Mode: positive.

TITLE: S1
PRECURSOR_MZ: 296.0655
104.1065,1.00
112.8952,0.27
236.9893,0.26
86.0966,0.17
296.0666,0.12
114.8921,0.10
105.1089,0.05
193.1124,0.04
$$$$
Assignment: Tentative composition C8H20KNO6P+. Another ion of the same compound would help confirm this. Confidence 0.57. Retention 0.2 min.
Peak assignments: 296.0666 C8H20KNO6P+ (precursor); 236.9893 C5H11KO6P+ loss of C3H9N; 104.1065 C5H14NO+ loss of C3H6KO5P; 86.0966 C5H12N+

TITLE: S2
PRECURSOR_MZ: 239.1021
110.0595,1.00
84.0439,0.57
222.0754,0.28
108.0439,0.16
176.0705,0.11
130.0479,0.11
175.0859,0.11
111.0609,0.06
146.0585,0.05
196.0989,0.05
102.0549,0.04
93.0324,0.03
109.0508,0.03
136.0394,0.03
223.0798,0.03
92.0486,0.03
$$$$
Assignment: Tentatively gamma-Glutaminyl-4-hydroxybenzene, NC(CCC(=O)Nc1ccc(O)cc1)C(=O)O or a related isomer (C11H14N2O4, [M+H]+). Confidence 0.51. Retention 0.4 min.
Peak assignments: 222.0754 C11H12NO4+ loss of NH3; 176.0705 C10H10NO2+ loss of CH5NO2; 175.0859 C10H11N2O+ loss of CH2O2 + H2O; 146.0585 C9H8NO+ loss of C2H7NO3; 130.0479 C5H8NO3+ loss of C6H7NO; 110.0595 C6H8NO+ loss of C5H7NO3; 108.0439 C6H6NO+ loss of C5H9NO3; 84.0439 C4H6NO+ loss of C7H9NO3
Structure candidates for C11H14N2O4 [M+H]+, most likely first: gamma-Glutaminyl-4-hydroxybenzene, NC(CCC(=O)Nc1ccc(O)cc1)C(=O)O (42%); 2-amino-5-(2-hydroxyanilino)-5-oxopentanoic acid, NC(CCC(=O)Nc1ccccc1O)C(=O)O (7%); none of these (51%)

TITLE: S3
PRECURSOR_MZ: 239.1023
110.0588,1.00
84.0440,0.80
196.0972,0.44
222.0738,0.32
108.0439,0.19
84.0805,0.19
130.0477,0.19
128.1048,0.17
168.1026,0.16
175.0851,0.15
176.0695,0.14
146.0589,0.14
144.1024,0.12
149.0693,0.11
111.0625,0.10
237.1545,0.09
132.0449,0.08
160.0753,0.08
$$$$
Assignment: Tentatively gamma-Glutaminyl-4-hydroxybenzene, NC(CCC(=O)Nc1ccc(O)cc1)C(=O)O or a related isomer (C11H14N2O4, [M+H]+). Class: Carboxylic acids and derivatives. Confidence 0.50. Retention 0.4 min.
Peak assignments: 222.0738 C11H12NO4+ loss of NH3; 196.0972 C10H14NO3+ loss of HNCO; 176.0695 C10H10NO2+ loss of CH5NO2; 175.0851 C10H11N2O+ loss of CH2O2 + H2O; 168.1026 C9H14NO2+ loss of C2HNO2; 160.0753 C10H10NO+ loss of CH5NO3; 149.0693 C8H9N2O+ loss of C3H6O3; 146.0589 C9H8NO+ loss of C2H7NO3; 132.0449 C8H6NO+ loss of C3H9NO3; 130.0477 C5H8NO3+ loss of C6H7NO; 110.0588 C6H8NO+ loss of C5H7NO3; 108.0439 C6H6NO+ loss of C5H9NO3; 84.0805 C5H10N+ loss of C6H5NO4; 84.0440 C4H6NO+ loss of C7H9NO3
Structure candidates for C11H14N2O4 [M+H]+, most likely first: gamma-Glutaminyl-4-hydroxybenzene, NC(CCC(=O)Nc1ccc(O)cc1)C(=O)O (42%); 2-amino-5-(2-hydroxyanilino)-5-oxopentanoic acid, NC(CCC(=O)Nc1ccccc1O)C(=O)O (7%); none of these (51%)

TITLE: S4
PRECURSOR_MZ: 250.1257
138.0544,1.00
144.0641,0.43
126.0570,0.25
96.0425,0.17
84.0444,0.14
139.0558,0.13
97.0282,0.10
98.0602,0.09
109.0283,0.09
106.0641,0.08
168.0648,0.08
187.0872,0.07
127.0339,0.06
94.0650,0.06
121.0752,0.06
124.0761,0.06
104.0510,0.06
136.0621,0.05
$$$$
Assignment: Small ions: 124.0761 C7H10NO+, 94.0650 C6H8N+, 84.0444 C4H6NO+. Retention 0.4 min.

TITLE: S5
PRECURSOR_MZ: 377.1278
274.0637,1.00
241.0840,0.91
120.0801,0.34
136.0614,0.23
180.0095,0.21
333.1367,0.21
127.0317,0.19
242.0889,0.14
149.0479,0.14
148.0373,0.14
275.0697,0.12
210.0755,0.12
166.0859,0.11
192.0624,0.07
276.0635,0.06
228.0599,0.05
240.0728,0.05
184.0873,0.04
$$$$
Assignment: Losses from the precursor: CO2 to 333.1367. Small ions: 120.0801 C8H10N+. Commonly read as 120.0801 (phenylalanine immonium), though other structures fit. Candidate ion formulas, none certain: C19H19F2N2O4+ 0.22. Retention 0.5 min.

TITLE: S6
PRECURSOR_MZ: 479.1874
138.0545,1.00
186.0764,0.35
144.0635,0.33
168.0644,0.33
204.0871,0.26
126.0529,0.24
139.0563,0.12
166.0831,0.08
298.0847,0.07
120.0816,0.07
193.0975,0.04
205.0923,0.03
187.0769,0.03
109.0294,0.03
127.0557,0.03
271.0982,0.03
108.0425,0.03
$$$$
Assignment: Likely (NAG)(NAM)-None, CC(=O)NC1C(OC2C(CO)OC(O)C(NC(C)=O)C2OC(C)C(=O)O)OC(CO)C(O)C1O or a close isomer (C19H32N2O13, [M+H-H2O]+). Confidence 0.80. Retention 0.6 min.
Peak assignments: 204.0871 C8H14NO5+; 186.0764 C8H12NO4+; 168.0644 C8H10NO3+; 144.0635 C6H10NO3+; 138.0545 C7H8NO2+; 126.0529 C6H8NO2+; 120.0816 C8H10N+
Structure candidates, most likely first: (NAG)(NAM)-None, CC(=O)NC1C(OC2C(CO)OC(O)C(NC(C)=O)C2OC(C)C(=O)O)OC(CO)C(O)C1O as [M+H-H2O]+ (47%); (NAG)(anNAM)-None, CC(=O)NC1C(OC2C3COC(O3)C(NC(C)=O)C2OC(C)C(=O)O)OC(CO)C(O)C1O as [M+H]+ (7%); beta-MurNAc-(1->4)-GlcpNAc, CC(=O)NC1C(O)OC(CO)C(OC2OC(CO)C(O)C(OC(C)C(=O)O)C2NC(C)=O)C1O as [M+H-H2O]+ (7%); CC(=O)NC1C(OC(=O)C(C)OC2C(O)C(CO)OC(O)C2NC(C)=O)OC(CO)C(O)C1O as [M+H-H2O]+ (3%); none of these (36%)

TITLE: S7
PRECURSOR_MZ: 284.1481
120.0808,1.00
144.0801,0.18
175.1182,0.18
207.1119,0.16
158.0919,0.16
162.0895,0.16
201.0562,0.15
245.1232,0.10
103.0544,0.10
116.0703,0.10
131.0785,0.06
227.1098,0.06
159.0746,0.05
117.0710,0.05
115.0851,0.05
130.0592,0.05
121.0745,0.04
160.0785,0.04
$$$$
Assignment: Tentative composition C14H22NO5+. A better scan would help confirm this. Confidence 0.80. Retention 0.6 min.
Peak assignments: 162.0895 C10H12NO+ loss of C4H10O4; 144.0801 C10H10N+ loss of C4H12O5; 120.0808 C8H10N+ loss of C6H12O5; 116.0703 C5H10NO2+ loss of C9H12O3; 103.0544 C8H7+ loss of C6H15NO5
Structure candidates for C14H21NO5 [M+H]+, most likely first: 3,4,5,6-tetrahydroxy-2-(2-phenylethylamino)hexanal, O=CC(NCCc1ccccc1)C(O)C(O)C(O)CO (15%); none of these (85%)

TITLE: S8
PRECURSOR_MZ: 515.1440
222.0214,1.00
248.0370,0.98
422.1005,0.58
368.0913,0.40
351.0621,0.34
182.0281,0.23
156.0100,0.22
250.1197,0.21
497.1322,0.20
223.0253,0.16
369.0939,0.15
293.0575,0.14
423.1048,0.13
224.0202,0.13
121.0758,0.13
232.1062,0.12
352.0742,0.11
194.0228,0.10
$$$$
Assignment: Losses from the precursor: H2O to 497.1322. Candidate ion formulas, none certain: C17H25F2N4O12+ 0.80; C28H23N2O8+ 0.15. The first would be C17H24F2N4O12 as [M+H]+. Assuming C17H25F2N4O12+: assigned ions: 497.1322 C17H23F2N4O11+, 182.0281 C4H8NO7+, 156.0100 C3H4F2NO4+. Retention 0.6 min.

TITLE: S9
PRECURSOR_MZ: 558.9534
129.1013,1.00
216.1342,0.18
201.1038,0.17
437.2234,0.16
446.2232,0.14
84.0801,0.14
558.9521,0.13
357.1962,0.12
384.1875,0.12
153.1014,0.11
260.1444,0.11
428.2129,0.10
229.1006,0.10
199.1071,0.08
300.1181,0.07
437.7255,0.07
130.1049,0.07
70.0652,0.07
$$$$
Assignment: Small ions: 84.0801 C5H10N+, 70.0652 C4H8N+. Retention 3.1 min.

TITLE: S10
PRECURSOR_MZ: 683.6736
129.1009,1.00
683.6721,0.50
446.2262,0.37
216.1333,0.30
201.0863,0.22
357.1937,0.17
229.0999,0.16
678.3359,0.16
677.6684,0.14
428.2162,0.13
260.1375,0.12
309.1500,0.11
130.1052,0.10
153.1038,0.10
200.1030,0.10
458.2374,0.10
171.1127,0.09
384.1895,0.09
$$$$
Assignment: Not annotated. Retention 3.2 min.

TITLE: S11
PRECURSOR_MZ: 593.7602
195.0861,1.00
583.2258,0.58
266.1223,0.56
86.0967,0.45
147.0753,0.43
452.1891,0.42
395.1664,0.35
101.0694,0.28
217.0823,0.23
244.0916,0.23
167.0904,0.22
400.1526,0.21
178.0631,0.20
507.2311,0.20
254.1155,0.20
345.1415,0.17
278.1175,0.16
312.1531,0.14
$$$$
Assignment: Small ions: 101.0694 C4H9N2O+, 86.0967 C5H12N+. Commonly read as 86.0967 (leucine or isoleucine immonium), though other structures fit. Retention 3.2 min.

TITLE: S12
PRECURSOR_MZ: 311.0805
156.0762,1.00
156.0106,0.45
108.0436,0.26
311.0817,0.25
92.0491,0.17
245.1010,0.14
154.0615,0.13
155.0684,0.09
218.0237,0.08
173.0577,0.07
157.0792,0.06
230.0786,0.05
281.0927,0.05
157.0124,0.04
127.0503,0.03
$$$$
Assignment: [M+H]+ of C12H14N4O4S, probably Sulfadimethoxine, COc1cc(NS(=O)(=O)c2ccc(N)cc2)nc(OC)n1. Confidence 0.79. Retention 4.3 min.
Peak assignments: 311.0817 C12H15N4O4S+ (precursor); 245.1010 C12H13N4O2+ loss of H2O2S; 218.0237 C6H8N3O4S+ (*S(=O)(=O)Nc1cc(OC)nc(OC)n1); 156.0762 C6H10N3O2+ (*Nc1cc(OC)nc(OC)n1); 156.0106 C6H6NO2S+ (*S(=O)(=O)c1ccc(N)cc1); 108.0436 C6H6NO+; 92.0491 C6H6N+ (*c1ccc(N)cc1)
Structure candidates for C12H14N4O4S [M+H]+, most likely first: Sulfadimethoxine, COc1cc(NS(=O)(=O)c2ccc(N)cc2)nc(OC)n1 (79%); sulphamoprine, COc1cc(OC)nc(NS(=O)(=O)c2ccc(N)cc2)n1 (9%); Sulfadoxine, COc1ncnc(NS(=O)(=O)c2ccc(N)cc2)c1OC (5%); none of these (7%)

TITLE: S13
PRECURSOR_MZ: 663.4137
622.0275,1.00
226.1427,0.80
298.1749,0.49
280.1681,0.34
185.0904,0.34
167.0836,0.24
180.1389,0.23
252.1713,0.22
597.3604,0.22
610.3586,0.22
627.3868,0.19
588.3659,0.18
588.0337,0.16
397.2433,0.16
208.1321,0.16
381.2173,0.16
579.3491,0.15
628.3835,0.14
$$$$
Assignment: Losses from the precursor: 2 H2O to 627.3868. Retention 6.5 min.

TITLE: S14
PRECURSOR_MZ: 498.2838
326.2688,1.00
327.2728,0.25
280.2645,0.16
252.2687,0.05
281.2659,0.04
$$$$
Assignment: Tentatively CCCCCCCCCCCCCCCC(=O)NC(COP(=O)(O)OCC(O)CO)C(=O)O or a related isomer (C22H44NO9P, [M+H]+). Confidence 0.66. Retention 6.6 min.
Peak assignments: 326.2688 C19H36NO3+ loss of C3H9O6P; 280.2645 C18H34NO+; 252.2687 C17H34N+
Structure candidates for C22H44NO9P [M+H]+, most likely first: CCCCCCCCCCCCCCCC(=O)NC(COP(=O)(O)OCC(O)CO)C(=O)O (66%); none of these (34%)

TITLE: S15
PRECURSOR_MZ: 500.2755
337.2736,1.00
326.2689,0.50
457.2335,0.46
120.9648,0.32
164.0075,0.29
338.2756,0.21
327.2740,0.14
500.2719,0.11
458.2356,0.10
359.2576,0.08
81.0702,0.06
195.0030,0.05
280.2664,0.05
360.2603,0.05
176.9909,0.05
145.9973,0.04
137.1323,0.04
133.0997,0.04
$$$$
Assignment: Likely the lipid LPE 18:2 (C23H44NO7P, [M+Na]+). Confidence 0.89. Retention 6.7 min.
Peak assignments: 500.2719 C23H44NNaO7P+ (precursor); 457.2335 C21H39NaO7P+ loss of C2H5N; 360.2603 C17H40NNaO3P+ loss of C6H4O4; 337.2736 C21H37O3+ loss of C2H7NNaO4P; 326.2689 C19H36NO3+ loss of C4H8NaO4P; 176.9909 C3H7NaO5P+; 164.0075 C2H8NNaO4P+; 145.9973 C2H6NNaO3P+; 137.1323 C10H17+; 133.0997 C10H13+; 81.0702 C6H9+

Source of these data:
Source given for the study: food metagenome
Acquired on: maXis
Method: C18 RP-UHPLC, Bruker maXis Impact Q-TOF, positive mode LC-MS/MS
Extract: ethanol
Material: food and beverage
Dataset: Global Foodomics dataset 3500
Accession: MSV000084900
